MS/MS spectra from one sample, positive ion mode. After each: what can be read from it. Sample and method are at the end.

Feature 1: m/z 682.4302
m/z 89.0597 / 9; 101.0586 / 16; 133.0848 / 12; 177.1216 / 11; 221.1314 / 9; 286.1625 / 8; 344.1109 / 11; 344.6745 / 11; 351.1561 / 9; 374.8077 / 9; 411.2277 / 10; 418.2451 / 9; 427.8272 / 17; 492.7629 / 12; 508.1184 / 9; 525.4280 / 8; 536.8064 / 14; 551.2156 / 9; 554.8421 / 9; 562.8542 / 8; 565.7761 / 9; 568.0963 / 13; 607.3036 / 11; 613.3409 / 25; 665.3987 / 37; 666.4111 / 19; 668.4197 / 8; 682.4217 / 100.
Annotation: Tentative composition C29H64NO16+. This scan alone may not settle the call. Retention time: 2.9 min.

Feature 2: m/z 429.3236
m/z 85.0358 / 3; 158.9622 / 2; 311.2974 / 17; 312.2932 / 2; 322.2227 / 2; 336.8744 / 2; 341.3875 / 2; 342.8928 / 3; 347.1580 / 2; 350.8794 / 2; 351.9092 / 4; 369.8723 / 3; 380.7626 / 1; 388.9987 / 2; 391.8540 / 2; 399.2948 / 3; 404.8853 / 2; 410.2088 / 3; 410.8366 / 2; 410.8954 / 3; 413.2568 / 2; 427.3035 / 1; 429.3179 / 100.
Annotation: Tentative composition C22H46NaO6+. This ion alone may not settle the call. Retention time: 6.7 min.

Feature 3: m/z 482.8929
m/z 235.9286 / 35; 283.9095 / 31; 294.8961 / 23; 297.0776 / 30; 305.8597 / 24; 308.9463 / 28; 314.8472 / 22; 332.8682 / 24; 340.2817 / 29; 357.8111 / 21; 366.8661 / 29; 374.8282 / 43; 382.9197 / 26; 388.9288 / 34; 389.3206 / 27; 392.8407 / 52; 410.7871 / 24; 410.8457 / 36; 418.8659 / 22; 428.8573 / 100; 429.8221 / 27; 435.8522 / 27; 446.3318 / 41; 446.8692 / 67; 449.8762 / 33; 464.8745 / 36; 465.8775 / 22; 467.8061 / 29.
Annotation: Losses from the precursor: 2 H2O to 446.8692, 3 H2O to 428.8573. Retention time: 1.2 min.

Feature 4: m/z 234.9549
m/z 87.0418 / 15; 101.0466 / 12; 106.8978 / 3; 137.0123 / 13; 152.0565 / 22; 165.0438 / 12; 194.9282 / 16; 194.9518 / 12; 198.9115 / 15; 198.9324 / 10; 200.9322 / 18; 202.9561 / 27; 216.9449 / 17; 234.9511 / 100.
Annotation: Losses from the precursor: H2O to 216.9449, 2 H2O to 198.9324. Retention time: 4.0 min.

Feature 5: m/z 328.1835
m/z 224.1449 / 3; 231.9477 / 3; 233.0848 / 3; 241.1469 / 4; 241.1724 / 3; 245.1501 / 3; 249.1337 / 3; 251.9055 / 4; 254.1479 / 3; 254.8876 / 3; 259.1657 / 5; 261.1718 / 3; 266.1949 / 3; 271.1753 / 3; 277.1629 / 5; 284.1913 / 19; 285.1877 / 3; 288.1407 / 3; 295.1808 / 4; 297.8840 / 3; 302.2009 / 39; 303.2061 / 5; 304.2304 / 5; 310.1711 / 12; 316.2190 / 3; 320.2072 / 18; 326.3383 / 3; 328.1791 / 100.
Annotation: Losses from the precursor: H2O to 310.1711, CO2 to 284.1913. Retention time: 5.7 min.

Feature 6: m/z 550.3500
m/z 89.0600 / 8 (C4H9O2+); 101.0612 / 4; 133.0870 / 18 (C6H13O3+); 157.0851 / 5 (C8H13O3+); 175.0936 / 9; 177.1133 / 9 (C8H17O4+); 181.0530 / 5; 227.1096 / 3; 242.2009 / 3; 251.1527 / 5; 265.1729 / 4; 277.1756 / 5; 283.1687 / 4; 295.1784 / 6; 305.0887 / 5; 402.7128 / 5; 418.1230 / 4; 456.9291 / 5; 481.2586 / 36; 482.2659 / 14; 486.8091 / 4; 502.3060 / 4; 503.2458 / 14; 529.2883 / 4; 533.3185 / 100 (C23H49O13+); 534.3234 / 35; 548.3666 / 3; 550.3421 / 39 (C23H52NO13+ (precursor)).
Annotation: Tentative composition C23H52NO13+. This scan alone may not settle the call. Retention time: 2.7 min.

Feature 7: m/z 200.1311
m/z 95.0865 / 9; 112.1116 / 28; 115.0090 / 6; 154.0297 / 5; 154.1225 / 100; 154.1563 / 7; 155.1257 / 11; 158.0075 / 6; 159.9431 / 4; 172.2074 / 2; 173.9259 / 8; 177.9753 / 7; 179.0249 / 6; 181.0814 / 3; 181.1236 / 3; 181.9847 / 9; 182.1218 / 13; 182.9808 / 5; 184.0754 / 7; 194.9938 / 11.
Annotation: Losses from the precursor: H2O to 182.1218. Retention time: 2.1 min.

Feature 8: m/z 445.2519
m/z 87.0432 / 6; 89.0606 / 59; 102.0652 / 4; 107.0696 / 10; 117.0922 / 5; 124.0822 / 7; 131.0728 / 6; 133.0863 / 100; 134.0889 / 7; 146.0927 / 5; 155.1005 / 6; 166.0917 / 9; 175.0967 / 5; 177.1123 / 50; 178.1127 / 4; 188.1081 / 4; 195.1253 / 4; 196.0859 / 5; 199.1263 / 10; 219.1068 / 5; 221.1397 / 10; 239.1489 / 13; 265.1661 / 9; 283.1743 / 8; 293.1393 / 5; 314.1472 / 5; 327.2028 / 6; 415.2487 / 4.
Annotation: Unassigned. Retention time: 3.7 min.

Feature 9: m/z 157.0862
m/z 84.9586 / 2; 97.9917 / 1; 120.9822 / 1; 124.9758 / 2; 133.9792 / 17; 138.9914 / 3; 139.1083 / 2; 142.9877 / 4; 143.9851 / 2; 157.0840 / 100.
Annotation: Likely inorganic or metal-containing ion. Retention time: 0.9 min.

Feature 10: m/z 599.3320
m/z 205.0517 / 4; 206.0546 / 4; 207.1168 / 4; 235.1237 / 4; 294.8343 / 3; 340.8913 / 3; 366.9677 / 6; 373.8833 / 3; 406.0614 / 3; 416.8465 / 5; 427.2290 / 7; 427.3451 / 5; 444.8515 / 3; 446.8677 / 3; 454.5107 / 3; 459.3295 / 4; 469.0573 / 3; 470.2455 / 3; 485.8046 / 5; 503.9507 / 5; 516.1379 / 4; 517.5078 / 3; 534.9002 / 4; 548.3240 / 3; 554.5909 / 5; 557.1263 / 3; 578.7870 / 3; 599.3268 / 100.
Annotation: Tentative composition C25H52NaO14+. This ion alone may not settle the call. Retention time: 2.8 min.

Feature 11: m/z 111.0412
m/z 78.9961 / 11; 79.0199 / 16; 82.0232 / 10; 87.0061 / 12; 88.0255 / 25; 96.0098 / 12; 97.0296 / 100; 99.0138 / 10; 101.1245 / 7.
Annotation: No confident match or formula. Retention time: 1.3 min.

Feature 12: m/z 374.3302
m/z 175.0786 / 4; 186.9793 / 3; 190.1127 / 3; 245.0640 / 4; 255.1389 / 5; 255.2322 / 100 (C16H31O2+); 256.2353 / 17; 273.9139 / 5; 294.8270 / 5; 313.2259 / 2; 313.8743 / 4; 316.8396 / 2; 326.9165 / 3; 330.8489 / 4; 335.8626 / 3; 351.1261 / 3; 351.1577 / 4; 355.0979 / 3; 356.8930 / 2; 358.2062 / 3; 366.8651 / 3; 371.2339 / 2; 371.8883 / 7; 372.0196 / 3; 372.2498 / 2; 372.3079 / 7; 372.7177 / 6; 374.3261 / 100 (C21H44NO4+ (precursor)).
Annotation: Tentative composition C21H44NO4+. This scan alone may not settle the call. Retention time: 5.5 min.

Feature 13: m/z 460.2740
m/z 87.0466 / 7; 89.0601 / 65 (C4H9O2+); 102.0688 / 4; 124.0783 / 5; 131.0735 / 4; 133.0869 / 100 (C6H13O3+); 134.0915 / 5; 144.0764 / 6; 146.0936 / 7; 155.1013 / 9; 166.0896 / 5; 175.0981 / 8 (C8H15O4+); 177.1128 / 60 (C8H17O4+); 178.1157 / 7; 188.1033 / 12; 199.1261 / 14; 219.1218 / 7 (C10H19O5+); 221.1433 / 13; 232.1264 / 4; 239.1534 / 4; 265.1623 / 5 (C12H25O6+); 277.0967 / 5; 283.1769 / 11 (C12H27O7+); 287.1504 / 5; 327.1992 / 7 (C14H31O8+); 353.2206 / 4 (C16H33O8+); 371.2283 / 5 (C16H35O9+).
Annotation: C19H42NO11+; most likely C19H38O11 as [M+NH4]+. No structure assigned. This scan alone may not settle the call. Retention time: 3.7 min.
Structure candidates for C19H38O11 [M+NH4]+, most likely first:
- O=C(O)CCOCCOCCOCCOCCOCCOCCOCCOCCO, p=38%
- COC(=O)COCCOCCOCCOCCOCCOCCOCCOCCO, p=4%
- something else, p=58%

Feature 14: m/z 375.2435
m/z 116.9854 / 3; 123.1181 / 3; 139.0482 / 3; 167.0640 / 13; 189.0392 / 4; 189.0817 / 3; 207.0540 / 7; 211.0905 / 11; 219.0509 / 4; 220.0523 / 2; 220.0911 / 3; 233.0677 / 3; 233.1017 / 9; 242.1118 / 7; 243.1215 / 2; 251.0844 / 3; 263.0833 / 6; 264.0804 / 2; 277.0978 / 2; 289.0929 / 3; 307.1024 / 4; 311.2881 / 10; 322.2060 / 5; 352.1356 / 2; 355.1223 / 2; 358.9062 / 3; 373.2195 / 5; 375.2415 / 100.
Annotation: No annotation. Retention time: 7.6 min.

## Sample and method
Sample origin: Homo sapiens
Mass spectrometer: maXis
Sample metadata: clinical group: healthy; material: facial skin swab; method: C18 reverse phase, ESI positive, maXis; extract: ethanol-water 1:1
Title: Shiseido skin samples
